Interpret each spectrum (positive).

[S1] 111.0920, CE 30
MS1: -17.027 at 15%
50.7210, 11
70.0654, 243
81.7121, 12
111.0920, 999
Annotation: The ion is C6H11N2+. This scan alone may not settle the call. RT 880 s.
Peak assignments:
m/z 70.0654 C4H8N+
m/z 111.0920 precursor

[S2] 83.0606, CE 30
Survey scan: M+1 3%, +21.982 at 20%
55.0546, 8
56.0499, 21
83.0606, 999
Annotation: C4H7N2+; most likely C4H6N2 as [M+H]+. No structure assigned. RT 880 s.
Peak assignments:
m/z 56.0499 C3H6N+
m/z 83.0606 precursor
Structure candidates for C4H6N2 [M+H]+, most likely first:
35% Fomepizole, Cc1cn[nH]c1
5% 4-methylimidazole, Cc1cnc[nH]1
4% N-methylpyrazole, Cn1cccn1
3% 5-methyl-1H-pyrazole, Cc1ccn[nH]1
3% 1-Methylimidazole, Cn1ccnc1
50% other

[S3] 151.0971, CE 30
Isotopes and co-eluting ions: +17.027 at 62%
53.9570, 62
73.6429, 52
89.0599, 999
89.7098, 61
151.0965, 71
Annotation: The ion is C6H15O4+. This scan alone may not settle the call. RT 874 s.
Peak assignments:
m/z 89.0599 C4H9O2+
m/z 151.0965 precursor
Structure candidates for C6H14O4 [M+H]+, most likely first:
19% Triethylene glycol, OCCOCCOCCO
81% other

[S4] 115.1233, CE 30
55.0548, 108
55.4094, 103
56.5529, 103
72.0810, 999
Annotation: C6H15N2+; most likely C6H14N2 as [M+H]+. No structure assigned. RT 883 s.
Peak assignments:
m/z 55.0548 C4H7+
m/z 72.0810 C4H10N+

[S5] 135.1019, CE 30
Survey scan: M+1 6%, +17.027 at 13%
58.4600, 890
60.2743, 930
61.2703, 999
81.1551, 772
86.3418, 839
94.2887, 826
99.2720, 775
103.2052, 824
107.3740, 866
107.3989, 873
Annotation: The ion is C6H15O3+. This scan alone may not settle the call. Some main peaks are unassigned, so the spectrum may be mixed. RT 885 s.

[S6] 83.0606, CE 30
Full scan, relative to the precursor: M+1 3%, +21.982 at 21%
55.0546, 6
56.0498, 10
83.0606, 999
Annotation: C4H7N2+; most likely C4H6N2 as [M+H]+. No structure assigned. RT 874 s.
Peak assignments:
m/z 56.0498 C3H6N+
m/z 83.0606 precursor
Structure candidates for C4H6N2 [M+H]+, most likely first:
35% Fomepizole, Cc1cn[nH]c1
5% 4-methylimidazole, Cc1cnc[nH]1
4% N-methylpyrazole, Cn1cccn1
3% 5-methyl-1H-pyrazole, Cc1ccn[nH]1
3% 1-Methylimidazole, Cn1ccnc1
50% other

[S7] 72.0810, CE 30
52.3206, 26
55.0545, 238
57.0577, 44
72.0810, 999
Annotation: The ion is C4H10N+. RT 885 s.
Peak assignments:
m/z 55.0545 C4H7+
m/z 72.0810 precursor

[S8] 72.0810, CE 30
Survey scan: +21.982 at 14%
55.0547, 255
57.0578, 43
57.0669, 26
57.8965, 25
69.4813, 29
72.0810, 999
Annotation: The ion is C4H10N+. RT 881 s.
Peak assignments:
m/z 55.0547 C4H7+
m/z 72.0810 precursor

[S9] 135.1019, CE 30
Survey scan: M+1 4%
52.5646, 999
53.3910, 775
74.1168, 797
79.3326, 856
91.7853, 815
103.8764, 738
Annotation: The ion is C6H15O3+. This scan alone may not settle the call. Some main peaks are unassigned, so the spectrum may be mixed. RT 888 s.

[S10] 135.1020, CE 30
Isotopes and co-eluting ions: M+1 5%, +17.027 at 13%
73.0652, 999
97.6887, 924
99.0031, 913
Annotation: The ion is C6H15O3+. This scan alone may not settle the call. Some main peaks are unassigned, so the spectrum may be mixed. RT 872 s.

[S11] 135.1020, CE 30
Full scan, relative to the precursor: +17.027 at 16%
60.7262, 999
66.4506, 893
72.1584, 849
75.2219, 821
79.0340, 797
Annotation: The ion is C6H15O3+. This scan alone may not settle the call. Some main peaks are unassigned, so the spectrum may be mixed. RT 882 s.

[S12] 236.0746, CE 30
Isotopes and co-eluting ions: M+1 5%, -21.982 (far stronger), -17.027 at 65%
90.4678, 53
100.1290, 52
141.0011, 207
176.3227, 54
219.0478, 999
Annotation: The ion is C12H14NO2S+. RT 885 s.
Peak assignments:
m/z 141.0011 C6H5O2S+
m/z 219.0478 C12H11O2S+

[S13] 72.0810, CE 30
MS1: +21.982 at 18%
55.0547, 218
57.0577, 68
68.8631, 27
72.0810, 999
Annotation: The ion is C4H10N+. RT 888 s.
Peak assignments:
m/z 55.0547 C4H7+
m/z 72.0810 precursor

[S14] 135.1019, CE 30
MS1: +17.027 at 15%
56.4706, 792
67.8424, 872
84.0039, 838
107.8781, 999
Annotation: The ion is C6H15O3+. This scan alone may not settle the call. Some main peaks are unassigned, so the spectrum may be mixed. RT 875 s.

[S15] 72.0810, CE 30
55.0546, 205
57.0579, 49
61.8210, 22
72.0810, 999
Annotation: The ion is C4H10N+. RT 877 s.
Peak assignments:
m/z 55.0546 C4H7+
m/z 72.0810 precursor

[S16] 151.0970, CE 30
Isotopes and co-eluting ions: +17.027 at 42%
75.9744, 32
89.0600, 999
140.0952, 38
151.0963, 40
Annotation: C6H15O4+; most likely C6H14O4 as [M+H]+. No structure assigned. RT 887 s.
Peak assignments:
m/z 89.0600 C4H9O2+
m/z 151.0963 precursor
Structure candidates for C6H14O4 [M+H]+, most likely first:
41% Triethylene glycol, OCCOCCOCCO
59% other

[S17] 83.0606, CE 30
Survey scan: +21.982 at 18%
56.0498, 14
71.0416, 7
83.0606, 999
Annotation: C4H7N2+; most likely C4H6N2 as [M+H]+. No structure assigned. This scan alone may not settle the call. RT 877 s.
Peak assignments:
m/z 56.0498 C3H6N+
m/z 83.0606 precursor
Structure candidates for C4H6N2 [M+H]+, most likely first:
23% Fomepizole, Cc1cn[nH]c1
4% 4-methylimidazole, Cc1cnc[nH]1
4% N-methylpyrazole, Cn1cccn1
69% other

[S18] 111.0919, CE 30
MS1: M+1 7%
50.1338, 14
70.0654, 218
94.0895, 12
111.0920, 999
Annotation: The ion is C6H11N2+. This scan alone may not settle the call. RT 877 s.
Peak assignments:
m/z 70.0654 C4H8N+
m/z 111.0920 precursor

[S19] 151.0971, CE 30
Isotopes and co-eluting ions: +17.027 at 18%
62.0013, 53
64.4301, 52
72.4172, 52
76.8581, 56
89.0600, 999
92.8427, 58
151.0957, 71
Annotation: C6H15O4+; most likely C6H14O4 as [M+H]+. No structure assigned. This scan alone may not settle the call. RT 878 s.
Peak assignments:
m/z 89.0600 C4H9O2+
m/z 151.0957 precursor
Structure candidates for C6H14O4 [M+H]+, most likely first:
37% Triethylene glycol, OCCOCCOCCO
63% other

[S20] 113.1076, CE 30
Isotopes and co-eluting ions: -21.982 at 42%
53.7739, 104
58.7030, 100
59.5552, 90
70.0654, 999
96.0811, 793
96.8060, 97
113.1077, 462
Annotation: The ion is C6H13N2+. RT 880 s.
Peak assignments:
m/z 70.0654 C4H8N+
m/z 96.0811 C6H10N+
m/z 113.1077 precursor
Structure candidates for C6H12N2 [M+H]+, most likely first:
9% 2,4,5-trimethyl-2,3-dihydro-1H-imidazole, CC1=C(C)NC(C)N1
9% 5,6-dimethyl-1,2,3,6-tetrahydropyrazine, CC1=NCCNC1C
7% 1,2,3,6,7,8-hexahydro-1,4-diazocine, C1=NCCNCCC1
3% 1-[(2R)-pyrrolidin-2-yl]ethanimine, CC(=N)C1CCCN1
72% other

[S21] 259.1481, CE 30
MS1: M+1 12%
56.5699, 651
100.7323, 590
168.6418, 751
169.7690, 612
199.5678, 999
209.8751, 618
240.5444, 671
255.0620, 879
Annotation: Reads as inorganic or metal-containing ion. This scan alone may not settle the call. RT 878 s.

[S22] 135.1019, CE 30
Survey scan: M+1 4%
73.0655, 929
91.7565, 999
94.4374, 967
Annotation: The ion is C6H15O3+. This scan alone may not settle the call. Some main peaks are unassigned, so the spectrum may be mixed. RT 878 s.

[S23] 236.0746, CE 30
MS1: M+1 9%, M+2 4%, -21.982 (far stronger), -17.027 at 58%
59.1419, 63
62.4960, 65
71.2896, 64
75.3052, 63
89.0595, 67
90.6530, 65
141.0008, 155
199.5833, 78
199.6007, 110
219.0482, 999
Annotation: The ion is C12H14NO2S+. RT 888 s.
Peak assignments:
m/z 141.0008 C6H5O2S+
m/z 219.0482 C12H11O2S+

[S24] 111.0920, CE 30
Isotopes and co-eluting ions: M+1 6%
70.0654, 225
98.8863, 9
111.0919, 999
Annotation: The ion is C6H11N2+. This scan alone may not settle the call. RT 873 s.
Peak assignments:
m/z 70.0654 C4H8N+
m/z 111.0919 precursor

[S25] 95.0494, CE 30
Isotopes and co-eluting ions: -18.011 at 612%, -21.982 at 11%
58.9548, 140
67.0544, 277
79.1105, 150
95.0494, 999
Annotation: Ion formula probably C6H7O+. RT 889 s.

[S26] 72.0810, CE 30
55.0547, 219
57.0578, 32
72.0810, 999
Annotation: The ion is C4H10N+. RT 873 s.
Peak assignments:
m/z 55.0547 C4H7+
m/z 72.0810 precursor

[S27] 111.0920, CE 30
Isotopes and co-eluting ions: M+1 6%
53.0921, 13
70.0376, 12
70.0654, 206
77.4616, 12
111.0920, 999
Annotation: The ion is C6H11N2+. RT 886 s.
Peak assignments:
m/z 70.0654 C4H8N+
m/z 111.0920 precursor

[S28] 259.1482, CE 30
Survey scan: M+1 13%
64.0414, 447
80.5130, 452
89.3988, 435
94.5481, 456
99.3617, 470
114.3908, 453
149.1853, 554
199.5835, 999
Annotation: Reads as inorganic or metal-containing ion. This scan alone may not settle the call. RT 875 s.

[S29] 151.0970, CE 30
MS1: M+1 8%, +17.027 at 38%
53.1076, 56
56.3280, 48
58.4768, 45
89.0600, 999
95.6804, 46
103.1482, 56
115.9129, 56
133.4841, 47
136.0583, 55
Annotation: C6H15O4+; most likely C6H14O4 as [M+H]+. No structure assigned. This scan alone may not settle the call. RT 881 s.
Peak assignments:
m/z 89.0600 C4H9O2+
Structure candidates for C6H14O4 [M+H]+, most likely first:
37% Triethylene glycol, OCCOCCOCCO
63% other

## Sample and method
Species: Homo sapiens
Acquired on: Thermo Q Exactive Plus Orbitrap
Method: HILIC, positive mode
Time: time point 3
Material: jejunum lumen supernatant
Run details: factor: Time point 3
Data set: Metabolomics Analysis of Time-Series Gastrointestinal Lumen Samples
